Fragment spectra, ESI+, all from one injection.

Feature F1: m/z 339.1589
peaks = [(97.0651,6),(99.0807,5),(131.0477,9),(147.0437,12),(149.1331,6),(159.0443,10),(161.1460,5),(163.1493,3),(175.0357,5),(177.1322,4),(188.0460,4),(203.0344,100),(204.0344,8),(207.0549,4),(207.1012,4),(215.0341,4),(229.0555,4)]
Likely Bergamottin, CC(C)=CCCC(C)=CCOc1c2ccoc2cc2oc(=O)ccc12 (C21H22O4, [M+H]+). It comes off at 412 s.
Possible structures for C21H22O4 [M+H]+ (probability): Bergamottin, CC(C)=CCCC(C)=CCOc1c2ccoc2cc2oc(=O)ccc12: 0.70 | none of these: 0.30
Assigned peaks: 97.0651 C6H9O+ | 99.0807 C6H11O+ | 147.0437 C9H7O2+ (loss of C12H16O2) | 149.1331 C11H17+ (loss of C10H6O4) | 159.0443 C10H7O2+ (loss of C11H16O2) | 203.0344 C11H7O4+ (loss of C10H16)

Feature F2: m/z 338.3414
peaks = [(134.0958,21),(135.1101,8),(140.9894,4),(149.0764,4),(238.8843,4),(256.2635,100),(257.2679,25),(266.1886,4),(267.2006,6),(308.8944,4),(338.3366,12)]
Best ion formula, uncertain: C22H44NO+. It comes off at 485 s.
Possible structures for C22H43NO [M+H]+ (probability): N-cyclohexylhexadecanamide, CCCCCCCCCCCCCCCC(=O)NC1CCCCC1: 0.22 | none of these: 0.78
Assigned peaks: 256.2635 C16H34NO+ (loss of C6H10)

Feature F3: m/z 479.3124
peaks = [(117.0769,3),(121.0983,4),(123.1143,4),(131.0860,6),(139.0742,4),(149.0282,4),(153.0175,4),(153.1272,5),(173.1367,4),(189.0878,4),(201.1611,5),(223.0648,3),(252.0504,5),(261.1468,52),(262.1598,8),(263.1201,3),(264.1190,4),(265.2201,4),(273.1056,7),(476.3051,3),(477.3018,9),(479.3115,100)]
Fragments with one fitting formula: 153.1272 C10H17O+. It comes off at 441 s.

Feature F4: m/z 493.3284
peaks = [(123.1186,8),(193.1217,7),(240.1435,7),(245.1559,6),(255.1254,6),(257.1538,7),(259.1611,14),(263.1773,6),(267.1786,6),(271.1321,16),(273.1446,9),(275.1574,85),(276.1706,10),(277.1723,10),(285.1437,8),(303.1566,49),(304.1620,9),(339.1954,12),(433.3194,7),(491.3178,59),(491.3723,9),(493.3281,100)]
Best ion formula, uncertain: C30H46NaO4+. It comes off at 459 s.

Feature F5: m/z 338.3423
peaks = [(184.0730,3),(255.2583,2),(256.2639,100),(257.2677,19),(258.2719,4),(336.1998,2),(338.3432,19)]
C22H44NO+; most likely C22H43NO as [M+H]+. No structure assigned. This scan alone may not settle the call. It comes off at 483 s.
Assigned peaks: 256.2639 C16H34NO+ (loss of C6H10) | 338.3432 C22H44NO+ precursor

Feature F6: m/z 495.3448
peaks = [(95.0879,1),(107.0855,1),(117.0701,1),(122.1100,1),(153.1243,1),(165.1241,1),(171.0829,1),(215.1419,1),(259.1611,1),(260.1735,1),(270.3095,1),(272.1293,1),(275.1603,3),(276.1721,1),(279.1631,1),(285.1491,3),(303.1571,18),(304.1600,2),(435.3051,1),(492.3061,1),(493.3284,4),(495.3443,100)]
Best ion formula, uncertain: C30H48NaO4+. It comes off at 462 s.
Assigned peaks: 107.0855 C8H11+ | 153.1243 C8H18NaO+ | 165.1241 C9H18NaO+ | 215.1419 C15H19O+ | 285.1491 C18H21O3+ | 303.1571 C16H24NaO4+ (loss of C14H24) | 495.3443 C30H48NaO4+ precursor

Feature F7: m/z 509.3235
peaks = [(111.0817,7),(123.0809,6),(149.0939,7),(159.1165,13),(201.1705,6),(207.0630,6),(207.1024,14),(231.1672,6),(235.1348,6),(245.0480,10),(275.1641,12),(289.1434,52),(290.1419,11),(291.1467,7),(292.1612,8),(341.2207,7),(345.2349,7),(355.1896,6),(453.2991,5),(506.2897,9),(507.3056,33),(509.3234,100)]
Best ion formula, uncertain: C30H46NaO5+. It comes off at 442 s.

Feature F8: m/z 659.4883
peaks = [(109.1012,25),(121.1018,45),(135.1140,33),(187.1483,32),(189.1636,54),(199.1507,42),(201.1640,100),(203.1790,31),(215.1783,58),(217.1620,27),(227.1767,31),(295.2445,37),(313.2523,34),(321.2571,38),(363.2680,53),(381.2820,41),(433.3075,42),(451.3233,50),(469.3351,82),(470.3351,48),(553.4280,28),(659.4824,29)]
Fragments with one fitting formula: 109.1012 C8H13+. It comes off at 454 s.

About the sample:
Source given for the study: Chordata
Mass spectrometer: maXis
Animal group: amphibian
Method: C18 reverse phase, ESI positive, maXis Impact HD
Health: no disease reported
Material: feces (bile acid extract)
Extract: methanol (100%)
Project: TEST Bile Acids
